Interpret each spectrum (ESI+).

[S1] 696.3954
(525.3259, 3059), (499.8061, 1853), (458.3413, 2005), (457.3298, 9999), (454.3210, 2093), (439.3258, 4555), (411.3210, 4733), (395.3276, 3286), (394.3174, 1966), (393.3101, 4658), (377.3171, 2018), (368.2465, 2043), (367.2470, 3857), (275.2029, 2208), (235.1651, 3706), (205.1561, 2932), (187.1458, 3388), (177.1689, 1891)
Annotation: Best ion formula, uncertain: C36H58NO12+. Another ion of the same compound would help confirm this. It comes off at 315 s.

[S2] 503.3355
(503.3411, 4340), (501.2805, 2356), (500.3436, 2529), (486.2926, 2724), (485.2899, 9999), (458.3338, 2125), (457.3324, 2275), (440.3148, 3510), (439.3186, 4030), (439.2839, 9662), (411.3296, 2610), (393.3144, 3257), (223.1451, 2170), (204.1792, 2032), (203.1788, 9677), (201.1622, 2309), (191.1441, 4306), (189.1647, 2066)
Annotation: Best ion formula, uncertain: C30H47O6+. It comes off at 315 s.

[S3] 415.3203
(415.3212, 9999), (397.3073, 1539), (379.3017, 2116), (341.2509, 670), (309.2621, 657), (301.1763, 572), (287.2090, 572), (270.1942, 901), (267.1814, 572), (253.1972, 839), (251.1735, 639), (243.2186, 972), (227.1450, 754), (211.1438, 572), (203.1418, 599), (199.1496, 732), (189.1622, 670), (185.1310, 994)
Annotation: Best ion formula, uncertain: C27H43O3+. It comes off at 315 s.

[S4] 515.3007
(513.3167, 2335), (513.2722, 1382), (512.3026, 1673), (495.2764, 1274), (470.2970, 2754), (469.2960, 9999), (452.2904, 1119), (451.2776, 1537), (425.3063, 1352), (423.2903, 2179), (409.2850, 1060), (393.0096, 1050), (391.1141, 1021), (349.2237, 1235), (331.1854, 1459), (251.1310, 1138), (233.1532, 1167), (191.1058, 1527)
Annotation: Composition C30H43O7+; not identified further. It comes off at 317 s.

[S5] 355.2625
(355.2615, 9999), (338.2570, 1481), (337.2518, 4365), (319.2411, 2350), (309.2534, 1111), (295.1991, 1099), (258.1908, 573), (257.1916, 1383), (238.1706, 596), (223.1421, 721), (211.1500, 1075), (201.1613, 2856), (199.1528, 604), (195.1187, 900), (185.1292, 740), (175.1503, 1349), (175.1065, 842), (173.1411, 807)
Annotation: Composition C24H35O2+; not identified further. It comes off at 313 s.

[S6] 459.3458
(459.3515, 1297) [C29H47O4+ precursor], (456.9001, 1170), (423.3168, 1457), (401.3061, 9999) [C26H41O3+ (loss of C3H6O)], (400.3297, 1160), (399.3235, 8500) [C27H43O2+ (loss of C2H4O2)], (383.2950, 2690) [C26H39O2+ (loss of C3H8O2)], (365.2820, 1170) [C26H37O+ (loss of C3H10O3)], (341.2492, 1149), (303.1991, 1787), (285.1812, 1329), (265.1613, 1734), (229.1221, 1297) [C15H17O2+], (215.1425, 1883) [C15H19O+], (199.1493, 2297), (185.1281, 1191), (183.1237, 1223), (175.1057, 3191)
Annotation: Best ion formula, uncertain: C29H47O4+. (p = 0.81). It comes off at 363 s.

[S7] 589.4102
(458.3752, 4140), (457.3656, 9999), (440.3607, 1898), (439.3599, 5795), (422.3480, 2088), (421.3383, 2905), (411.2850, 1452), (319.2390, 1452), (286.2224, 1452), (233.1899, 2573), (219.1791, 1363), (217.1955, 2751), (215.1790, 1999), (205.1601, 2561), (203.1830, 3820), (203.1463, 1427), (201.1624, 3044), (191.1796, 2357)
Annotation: Best ion formula, uncertain: C35H57O7+. This scan alone may not settle the call. It comes off at 324 s.

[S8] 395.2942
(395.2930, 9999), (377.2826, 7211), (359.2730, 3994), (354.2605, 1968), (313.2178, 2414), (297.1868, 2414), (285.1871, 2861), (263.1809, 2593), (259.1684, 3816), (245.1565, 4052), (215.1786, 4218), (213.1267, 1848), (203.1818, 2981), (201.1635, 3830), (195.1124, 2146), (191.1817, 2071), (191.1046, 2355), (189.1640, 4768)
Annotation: Composition C27H39O2+; not identified further. It comes off at 313 s.

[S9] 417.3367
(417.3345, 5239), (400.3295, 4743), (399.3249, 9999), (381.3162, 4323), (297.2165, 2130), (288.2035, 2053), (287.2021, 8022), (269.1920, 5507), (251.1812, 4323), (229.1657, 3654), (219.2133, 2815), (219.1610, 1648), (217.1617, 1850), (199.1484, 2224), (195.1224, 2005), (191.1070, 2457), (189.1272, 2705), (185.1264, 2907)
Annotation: Composition C27H45O3+; not identified further. Much of the strong signal is not assigned to this ion. It comes off at 390 s.

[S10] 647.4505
(515.2357, 759), (371.2011, 871), (370.2085, 940), (369.1990, 1831), (351.1870, 3315), (350.2330, 1398), (337.2104, 734), (336.2246, 784), (335.2204, 7734), (335.1817, 1160) [C17H28NaO5+], (333.1694, 3278) [C19H25O5+], (321.1664, 659) [C16H26NaO5+], (321.1409, 652), (247.1319, 2137) [C15H19O3+], (232.1079, 834), (208.1105, 897), (207.0985, 9999) [C10H16NaO3+], (196.1266, 652)
Annotation: Best ion formula, uncertain: C36H64NaO8+. The call may need more than this one scan. (p = 0.61). It comes off at 404 s.

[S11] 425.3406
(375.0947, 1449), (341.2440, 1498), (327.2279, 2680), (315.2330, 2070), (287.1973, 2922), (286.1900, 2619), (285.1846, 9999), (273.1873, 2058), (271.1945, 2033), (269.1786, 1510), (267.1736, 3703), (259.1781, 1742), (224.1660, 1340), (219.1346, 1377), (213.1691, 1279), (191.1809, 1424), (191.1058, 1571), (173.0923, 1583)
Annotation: Composition C29H45O2+; not identified further. Much of the strong signal is not assigned to this ion. It comes off at 366 s.

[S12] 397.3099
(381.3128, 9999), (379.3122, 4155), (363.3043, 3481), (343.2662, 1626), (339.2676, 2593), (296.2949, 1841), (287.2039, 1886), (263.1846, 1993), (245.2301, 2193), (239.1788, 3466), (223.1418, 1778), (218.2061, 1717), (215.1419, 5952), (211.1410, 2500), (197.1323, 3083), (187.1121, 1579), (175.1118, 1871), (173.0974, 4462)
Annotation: Best ion formula, uncertain: C27H41O2+. Much of the strong signal is not assigned to this ion. It comes off at 365 s.

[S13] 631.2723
(631.2723, 6479) [C31H44NaO12+ precursor], (600.5894, 1308), (573.2662, 1633), (572.2542, 1606), (571.2501, 9999) [C29H40NaO10+ (loss of C2H4O2)], (529.2469, 1322), (456.3169, 1484), (451.2103, 2658) [C25H32NaO6+], (391.1824, 1593) [C14H31O12+], (335.1888, 1471), (323.1573, 1295), (304.9984, 1363), (279.0062, 1268), (249.1635, 2213) [C19H21+], (233.1334, 1471) [C18H17+], (200.1693, 1350), (196.1208, 1322), (175.1086, 1201) [C10H16NaO+]
Annotation: Best ion formula, uncertain: C31H44NaO12+. (p = 0.86). It comes off at 392 s.

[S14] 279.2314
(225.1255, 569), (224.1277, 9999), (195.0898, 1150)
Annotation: Best ion formula, uncertain: C18H31O2+. Much of the strong signal is not assigned to this ion. It comes off at 388 s.

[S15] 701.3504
(701.3531, 8949) [C36H54NaO12+ precursor], (569.2912, 1548) [C27H46NaO11+], (543.3335, 1472) [C32H47O7+], (542.3339, 1407), (526.3207, 1504), (525.3167, 9999) [C30H46NaO6+], (525.2691, 1147), (519.2372, 1493), (515.3357, 1223), (500.3438, 1233), (481.3322, 3789) [C31H45O4+], (403.2631, 1180) [C28H35O2+], (370.0942, 1363), (358.2124, 1732), (358.0574, 1136), (332.1928, 1396), (298.2133, 1817), (290.1486, 1277) [C15H23NaO4+•]
Annotation: Likely formula C36H54O12 ([M+Na]+, ion C36H54NaO12+). (p = 0.89). It comes off at 316 s.

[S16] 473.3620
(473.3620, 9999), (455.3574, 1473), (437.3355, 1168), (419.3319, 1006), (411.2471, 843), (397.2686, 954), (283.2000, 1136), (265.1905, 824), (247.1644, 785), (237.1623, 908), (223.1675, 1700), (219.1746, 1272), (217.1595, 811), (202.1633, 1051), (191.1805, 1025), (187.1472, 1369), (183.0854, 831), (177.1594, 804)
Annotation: Composition C30H49O4+; not identified further. It comes off at 318 s.

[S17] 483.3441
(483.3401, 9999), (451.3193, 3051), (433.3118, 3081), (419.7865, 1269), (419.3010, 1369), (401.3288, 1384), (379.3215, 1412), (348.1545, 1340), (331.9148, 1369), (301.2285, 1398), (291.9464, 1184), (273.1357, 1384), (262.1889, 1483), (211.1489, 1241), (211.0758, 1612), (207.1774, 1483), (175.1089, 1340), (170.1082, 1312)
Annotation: Neutral losses: CH4O to 451.3193. Formula candidates: C31H47O4+, score 0.09. It comes off at 366 s.

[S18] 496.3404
(496.3431, 1577) [C24H51NO7P+ precursor], (419.2604, 1420), (411.2880, 1157) [C20H44O6P+ (loss of C4H7NO)], (410.3093, 959), (405.3195, 1183), (353.2068, 1274) [C16H34O6P+], (329.1742, 959), (313.2691, 1209), (300.9808, 1091), (293.1884, 972) [C14H30O4P+], (276.1850, 1157), (265.1957, 1025) [C20H25+], (249.1488, 1117) [C15H21O3+], (241.1980, 1091), (199.1440, 1498), (186.0978, 1313), (185.0782, 4008), (184.0747, 9999) [C12H10NO+]
Annotation: Best ion formula, uncertain: C24H51NO7P+. (p = 0.85). It comes off at 391 s.

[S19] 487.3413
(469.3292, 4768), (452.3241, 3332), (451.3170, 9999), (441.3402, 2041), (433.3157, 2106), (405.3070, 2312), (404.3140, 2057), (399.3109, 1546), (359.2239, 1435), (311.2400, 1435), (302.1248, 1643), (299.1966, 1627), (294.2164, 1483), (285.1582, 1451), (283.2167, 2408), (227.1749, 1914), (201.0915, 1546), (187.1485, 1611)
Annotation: Composition C30H47O5+; not identified further. It comes off at 382 s.

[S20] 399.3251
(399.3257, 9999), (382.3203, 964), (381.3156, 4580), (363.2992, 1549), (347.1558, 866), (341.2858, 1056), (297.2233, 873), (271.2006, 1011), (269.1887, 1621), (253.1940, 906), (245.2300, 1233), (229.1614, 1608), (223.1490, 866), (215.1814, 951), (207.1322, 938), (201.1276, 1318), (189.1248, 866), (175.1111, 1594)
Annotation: Composition C27H43O2+; not identified further. It comes off at 366 s.

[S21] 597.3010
(595.4557, 840), (460.2774, 771), (445.0677, 891), (432.6622, 788), (425.1226, 848), (409.1722, 745), (374.6773, 780), (357.0385, 959), (351.2583, 754), (338.2821, 1174), (337.2744, 9999) [C21H37O3+], (311.1968, 968) [C14H32O5P+], (292.1701, 1020), (289.1770, 882), (270.1165, 763), (243.1031, 857), (239.1423, 865) [C17H19O+], (175.1474, 745) [C13H19+]
Annotation: Tentatively the lipid LPI 18:2 (C27H49O12P, [M+H]+). This scan alone may not settle the call. (p = 0.68). It comes off at 358 s.

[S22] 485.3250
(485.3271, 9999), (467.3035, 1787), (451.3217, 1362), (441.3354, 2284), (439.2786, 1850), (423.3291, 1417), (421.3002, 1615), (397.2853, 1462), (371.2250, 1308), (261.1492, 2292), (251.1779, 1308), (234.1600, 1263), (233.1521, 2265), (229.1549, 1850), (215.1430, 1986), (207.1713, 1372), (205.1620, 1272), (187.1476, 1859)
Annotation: Composition C30H45O5+; not identified further. It comes off at 329 s.

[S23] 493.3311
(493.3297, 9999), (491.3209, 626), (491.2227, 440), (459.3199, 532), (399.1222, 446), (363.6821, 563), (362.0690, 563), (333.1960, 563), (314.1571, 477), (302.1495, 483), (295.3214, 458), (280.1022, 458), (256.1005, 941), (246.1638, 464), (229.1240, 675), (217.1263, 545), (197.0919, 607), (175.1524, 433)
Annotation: Best ion formula, uncertain: C30H46NaO4+. Another ion of the same compound would help confirm this. It comes off at 401 s.

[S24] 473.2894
(456.2826, 2663), (455.2784, 9999) [C28H39O5+ (loss of H2O)], (437.2654, 859), (427.2825, 403) [C27H39O4+ (loss of CH2O2)], (411.2806, 641), (410.2760, 2446), (409.2735, 7958) [C27H37O3+ (loss of CH2O2 + H2O)], (391.2615, 492) [C27H35O2+ (loss of CH6O4)], (384.2564, 435), (383.2548, 765), (371.2567, 923) [C24H35O3+], (367.2678, 475), (353.2448, 467), (241.1594, 458) [C17H21O+], (235.1382, 507), (187.1461, 842)
Annotation: Best ion formula, uncertain: C28H41O6+. (p = 0.66). It comes off at 328 s.

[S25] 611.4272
(609.2695, 1046), (318.2113, 1820), (317.2084, 9999) [C18H30NaO3+]
Annotation: Best ion formula, uncertain: C36H60NaO6+. (p = 0.72). It comes off at 405 s.

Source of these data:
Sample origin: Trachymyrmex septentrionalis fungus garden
Instrument: maXis
This injection: extract: dichloromethane/methanol; method: C18 reversed phase, ESI, maXis Q-TOF; material: fungus garden
Dataset: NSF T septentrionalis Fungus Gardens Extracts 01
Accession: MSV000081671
